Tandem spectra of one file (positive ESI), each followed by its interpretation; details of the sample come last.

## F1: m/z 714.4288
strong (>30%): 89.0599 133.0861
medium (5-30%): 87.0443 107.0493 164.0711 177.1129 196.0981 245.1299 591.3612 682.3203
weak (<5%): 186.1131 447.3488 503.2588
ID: Low-mass fragments fit 133.0861 C6H13O3+, 107.0493 C7H7O+, 89.0599 C4H9O2+, 87.0443 C4H7O2+. Possible markers: 133.0861 (polyethylene glycol unit), 89.0599 (polyethylene glycol unit). No confident formula. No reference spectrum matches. Eluted at 6.1 min.

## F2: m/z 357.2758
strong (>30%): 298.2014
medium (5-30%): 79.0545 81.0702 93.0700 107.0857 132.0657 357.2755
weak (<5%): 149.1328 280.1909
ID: Neutral losses: C3H9N to 298.2014. Low-mass fragments fit 132.0657 C5H10NO3+, 107.0857 C8H11+, 93.0700 C7H9+, 81.0702 C6H9+, 79.0545 C6H7+. Formula candidates: C19H37N2O4+ (score 0.42, explains 95%). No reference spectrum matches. Eluted at 6.2 min.

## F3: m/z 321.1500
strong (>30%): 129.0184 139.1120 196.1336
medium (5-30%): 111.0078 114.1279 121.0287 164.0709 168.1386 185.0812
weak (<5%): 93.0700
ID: Low-mass fragments fit 168.1386 C10H18NO+, 139.1120 C9H15O+, 129.0184 C5H5O4+, 114.1279 C7H16N+, 111.0078 C5H3O3+. No confident formula. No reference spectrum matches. Eluted at 6.1 min.

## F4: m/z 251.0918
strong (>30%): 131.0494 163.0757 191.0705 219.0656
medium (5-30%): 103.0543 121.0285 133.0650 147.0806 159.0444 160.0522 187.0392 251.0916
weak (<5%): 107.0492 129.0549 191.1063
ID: Tentatively dimethyl 2-[(4-hydroxyphenyl)methylidene]butanedioate, COC(=O)CC(=Cc1ccc(O)cc1)C(=O)OC or a related isomer (C13H14O5, [M+H]+). (p = 0.50). Eluted at 6.1 min.
Peak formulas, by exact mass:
- 251.0916: precursor
- 219.0656: C12H11O4+ (CH4O lost)
- 191.0705: C11H11O3+ (C2H4O2 lost)
- 187.0392: C11H7O3+ (C2H8O2 lost)
- 163.0757: C10H11O2+ (C3H4O3 lost)
- 159.0444: C10H7O2+ (C3H8O3 lost)
- 147.0806: C10H11O+
- 133.0650: C9H9O+
- 131.0494: C9H7O+
- 129.0549: C6H9O3+
- 121.0285: C7H5O2+
- 107.0492: C7H7O+
- 103.0543: C8H7+

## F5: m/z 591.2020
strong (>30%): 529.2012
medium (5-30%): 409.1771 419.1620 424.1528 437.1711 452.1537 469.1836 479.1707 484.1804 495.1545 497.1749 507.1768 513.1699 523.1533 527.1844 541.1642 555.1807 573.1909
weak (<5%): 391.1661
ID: Neutral losses: H2O to 573.1909, 2 H2O to 555.1807. Formula candidates: C28H35N2O10S+ (score 0.26, explains 100%). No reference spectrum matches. Eluted at 6.3 min.

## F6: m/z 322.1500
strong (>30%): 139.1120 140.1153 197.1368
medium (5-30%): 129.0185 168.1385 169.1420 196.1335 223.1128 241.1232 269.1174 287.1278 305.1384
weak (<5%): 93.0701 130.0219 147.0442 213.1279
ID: Low-mass fragments fit 129.0185 C5H5O4+. No confident formula. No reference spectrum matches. Eluted at 6.1 min.

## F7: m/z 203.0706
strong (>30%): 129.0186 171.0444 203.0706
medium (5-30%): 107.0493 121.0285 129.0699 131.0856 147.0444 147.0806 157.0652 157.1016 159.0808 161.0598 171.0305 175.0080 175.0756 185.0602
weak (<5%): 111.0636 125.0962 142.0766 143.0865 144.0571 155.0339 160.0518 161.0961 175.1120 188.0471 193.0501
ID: The ion is C12H11O3+. (p = 0.99). Eluted at 6.3 min.
Peak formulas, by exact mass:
- 203.0706: precursor
- 185.0602: C12H9O2+ (H2O lost)
- 175.0756: C11H11O2+ (CO lost)
- 171.0444: C11H7O2+ (CH4O lost)
- 161.0598: C10H9O2+ (C2H2O lost)
- 159.0808: C11H11O+ (CO2 lost)
- 157.0652: C11H9O+ (CH2O2 lost)
- 147.0806: C10H11O+ (C2O2 lost)
- 147.0444: C9H7O2+ (C3H4O lost)
- 131.0856: C10H11+ (C2O3 lost)
- 129.0699: C10H9+ (C2H2O3 lost)
- 121.0285: C7H5O2+ (C5H6O lost)
- 107.0493: C7H7O+ (C5H4O2 lost)

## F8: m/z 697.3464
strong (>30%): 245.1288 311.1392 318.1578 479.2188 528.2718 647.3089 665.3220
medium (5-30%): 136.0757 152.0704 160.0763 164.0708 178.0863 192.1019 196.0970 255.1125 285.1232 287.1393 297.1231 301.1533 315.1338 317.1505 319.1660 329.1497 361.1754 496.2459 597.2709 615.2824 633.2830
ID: Neutral losses: CH4O to 665.3220. Low-mass fragments fit 136.0757 C8H10NO+. No confident formula. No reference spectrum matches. Eluted at 6.1 min.

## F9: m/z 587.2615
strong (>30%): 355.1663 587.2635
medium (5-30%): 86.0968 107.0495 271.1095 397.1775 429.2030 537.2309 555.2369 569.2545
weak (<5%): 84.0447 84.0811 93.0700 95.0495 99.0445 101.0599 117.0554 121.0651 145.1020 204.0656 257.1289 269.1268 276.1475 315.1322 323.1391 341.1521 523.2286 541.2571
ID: Neutral losses: CH4O to 555.2369. Low-mass fragments fit 121.0651 C8H9O+, 117.0554 C5H9O3+, 107.0495 C7H7O+, 101.0599 C5H9O2+, 99.0445 C5H7O2+, 95.0495 C6H7O+, 93.0700 C7H9+, 86.0968 C5H12N+, 84.0811 C5H10N+, 84.0447 C4H6NO+. Possible markers: 86.0968 (leucine or isoleucine immonium). No confident formula. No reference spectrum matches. Eluted at 6.3 min.

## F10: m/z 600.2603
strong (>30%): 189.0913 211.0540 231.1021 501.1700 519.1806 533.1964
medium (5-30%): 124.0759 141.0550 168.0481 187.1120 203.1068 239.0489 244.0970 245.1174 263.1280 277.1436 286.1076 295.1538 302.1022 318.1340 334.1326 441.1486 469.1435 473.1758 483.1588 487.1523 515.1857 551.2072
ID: Best ion formula, uncertain: C35H38NO8+. (p = 0.56). Eluted at 6.2 min.
Peak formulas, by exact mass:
- 551.2072: C34H31O7+ (CH7NO lost)
- 533.1964: C34H29O6+ (CH9NO2 lost)
- 519.1806: C33H27O6+ (C2H11NO2 lost)
- 515.1857: C34H27O5+ (CH11NO3 lost)
- 501.1700: C33H25O5+ (C2H13NO3 lost)
- 483.1588: C33H23O4+
- 473.1758: C32H25O4+
- 469.1435: C32H21O4+
- 318.1340: C17H20NO5+
- 302.1022: C16H16NO5+
- 295.1538: C16H23O5+
- 286.1076: C16H16NO4+
- 277.1436: C16H21O4+
- 263.1280: C15H19O4+
- 245.1174: C15H17O3+
- 244.0970: C14H14NO3+
- 231.1021: C14H15O3+
- 203.1068: C13H15O2+
- 189.0913: C12H13O2+
- 187.1120: C13H15O+
- 141.0550: C7H9O3+
- 124.0759: C7H10NO+

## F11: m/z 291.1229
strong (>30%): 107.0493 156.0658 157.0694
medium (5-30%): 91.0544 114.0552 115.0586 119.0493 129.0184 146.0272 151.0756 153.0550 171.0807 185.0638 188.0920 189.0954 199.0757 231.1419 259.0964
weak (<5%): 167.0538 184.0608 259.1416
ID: Best ion formula, uncertain: C16H19O5+. Much of the strong signal is not assigned to this ion. Eluted at 6.1 min.

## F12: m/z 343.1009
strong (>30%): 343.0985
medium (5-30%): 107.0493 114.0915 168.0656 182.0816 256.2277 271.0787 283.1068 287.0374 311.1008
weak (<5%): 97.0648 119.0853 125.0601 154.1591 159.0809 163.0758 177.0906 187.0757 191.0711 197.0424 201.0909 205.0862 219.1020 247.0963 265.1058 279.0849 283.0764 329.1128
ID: The ion is C13H20NaO9+. Another ion of the same compound would help confirm this. Eluted at 6.2 min.

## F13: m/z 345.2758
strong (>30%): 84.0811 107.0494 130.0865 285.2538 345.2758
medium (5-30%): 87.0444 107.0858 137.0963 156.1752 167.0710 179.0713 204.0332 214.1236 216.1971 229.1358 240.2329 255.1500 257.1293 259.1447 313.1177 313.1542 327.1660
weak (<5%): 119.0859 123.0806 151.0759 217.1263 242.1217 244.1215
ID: Neutral losses: C2H4O2 to 285.2538. Low-mass fragments fit 156.1752 C10H22N+, 137.0963 C9H13O+, 130.0865 C6H12NO2+, 107.0858 C8H11+, 107.0494 C7H7O+, 87.0444 C4H7O2+, 84.0811 C5H10N+. Possible markers: 84.0811 (lysine or pipecolate immonium). Formula candidates: C18H37N2O4+ (score 0.15, explains 61%). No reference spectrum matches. Eluted at 6.2 min.

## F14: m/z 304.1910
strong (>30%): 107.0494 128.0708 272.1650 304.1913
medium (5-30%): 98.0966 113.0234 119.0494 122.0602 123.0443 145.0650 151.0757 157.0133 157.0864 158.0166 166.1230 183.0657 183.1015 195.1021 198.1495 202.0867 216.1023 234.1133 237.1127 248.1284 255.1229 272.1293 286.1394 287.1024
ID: Best ion formula, uncertain: C18H26NO3+. (p = 0.81). Eluted at 6.2 min.
Peak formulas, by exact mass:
- 304.1913: precursor
- 272.1650: C17H22NO2+ (CH4O lost)
- 248.1284: C14H18NO3+ (C4H8 lost)
- 234.1133: C13H16NO3+ (C5H10 lost)
- 216.1023: C13H14NO2+ (C5H12O lost)
- 202.0867: C12H12NO2+
- 198.1495: C11H20NO2+
- 195.1021: C11H15O3+
- 183.1015: C10H15O3+
- 166.1230: C10H16NO+
- 157.0864: C8H13O3+
- 151.0757: C9H11O2+
- 145.0650: C10H9O+
- 128.0708: C6H10NO2+
- 123.0443: C7H7O2+
- 122.0602: C7H8NO+
- 119.0494: C8H7O+
- 113.0234: C5H5O3+
- 107.0494: C7H7O+
- 98.0966: C6H12N+

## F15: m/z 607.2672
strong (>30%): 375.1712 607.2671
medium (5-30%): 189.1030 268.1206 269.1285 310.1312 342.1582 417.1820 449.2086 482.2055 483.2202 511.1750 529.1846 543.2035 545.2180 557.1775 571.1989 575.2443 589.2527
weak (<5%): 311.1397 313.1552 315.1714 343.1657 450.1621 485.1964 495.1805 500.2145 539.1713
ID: Formula candidates: C33H39N2O9+ (score 0.18, explains 73%). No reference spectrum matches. Eluted at 6.3 min.

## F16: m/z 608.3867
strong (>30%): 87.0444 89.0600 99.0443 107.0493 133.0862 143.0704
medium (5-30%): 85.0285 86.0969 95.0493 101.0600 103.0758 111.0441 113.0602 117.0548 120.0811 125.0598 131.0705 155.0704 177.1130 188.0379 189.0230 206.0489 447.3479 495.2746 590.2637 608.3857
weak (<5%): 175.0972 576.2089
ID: Best ion formula, uncertain: C26H58NO14+. (p = 0.79). Eluted at 6.0 min.
Peak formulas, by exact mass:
- 608.3857: precursor
- 177.1130: C8H17O4+
- 175.0972: C8H15O4+
- 155.0704: C8H11O3+
- 143.0704: C7H11O3+
- 133.0862: C6H13O3+
- 131.0705: C6H11O3+
- 125.0598: C7H9O2+
- 117.0548: C5H9O3+
- 113.0602: C6H9O2+
- 111.0441: C6H7O2+
- 107.0493: C7H7O+
- 103.0758: C5H11O2+
- 101.0600: C5H9O2+
- 99.0443: C5H7O2+
- 95.0493: C6H7O+
- 89.0600: C4H9O2+
- 87.0444: C4H7O2+
- 85.0285: C4H5O2+

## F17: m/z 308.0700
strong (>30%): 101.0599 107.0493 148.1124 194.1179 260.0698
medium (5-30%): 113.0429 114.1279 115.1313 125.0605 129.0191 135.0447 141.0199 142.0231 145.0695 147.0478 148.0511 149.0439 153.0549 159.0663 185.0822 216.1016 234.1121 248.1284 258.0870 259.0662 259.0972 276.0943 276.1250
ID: Low-mass fragments fit 153.0549 C8H9O3+, 148.1124 C10H14N+, 107.0493 C7H7O+, 101.0599 C5H9O2+. No confident formula. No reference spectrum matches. Eluted at 6.0 min.

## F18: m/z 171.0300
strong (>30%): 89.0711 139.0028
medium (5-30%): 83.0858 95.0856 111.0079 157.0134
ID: Neutral losses: CH4O to 139.0028, C2H4O2 to 111.0079. Low-mass fragments fit 157.0134 C6H5O5+, 111.0079 C5H3O3+. No confident formula. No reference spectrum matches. Eluted at 6.4 min.

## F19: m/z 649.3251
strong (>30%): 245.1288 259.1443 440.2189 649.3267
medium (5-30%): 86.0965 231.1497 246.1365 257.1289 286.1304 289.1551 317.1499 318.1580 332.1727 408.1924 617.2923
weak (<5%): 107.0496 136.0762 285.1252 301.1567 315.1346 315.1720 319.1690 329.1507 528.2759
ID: Low-mass fragments fit 136.0762 C8H10NO+, 107.0496 C7H7O+, 86.0965 C5H12N+. No confident formula. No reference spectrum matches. Eluted at 6.3 min.

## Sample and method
Source given for the study: environmental samples
Acquired on: Q Exactive
Study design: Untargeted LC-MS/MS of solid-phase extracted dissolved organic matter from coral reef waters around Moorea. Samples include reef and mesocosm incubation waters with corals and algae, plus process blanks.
Setting: coral reef, Moorea
Material: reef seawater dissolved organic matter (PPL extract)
Extract: solid-phase extraction (PPL)
Dataset: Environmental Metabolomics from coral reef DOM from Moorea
